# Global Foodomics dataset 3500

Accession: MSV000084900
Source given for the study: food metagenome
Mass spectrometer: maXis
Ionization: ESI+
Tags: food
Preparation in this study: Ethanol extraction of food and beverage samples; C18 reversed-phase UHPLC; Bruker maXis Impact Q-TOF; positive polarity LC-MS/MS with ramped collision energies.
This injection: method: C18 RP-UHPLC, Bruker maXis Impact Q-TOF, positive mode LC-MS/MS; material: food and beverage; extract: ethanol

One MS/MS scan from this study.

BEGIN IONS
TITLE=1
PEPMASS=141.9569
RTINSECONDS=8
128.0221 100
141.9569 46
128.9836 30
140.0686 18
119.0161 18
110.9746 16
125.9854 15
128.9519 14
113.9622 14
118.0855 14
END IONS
Losses from the precursor: CO to 113.9622.
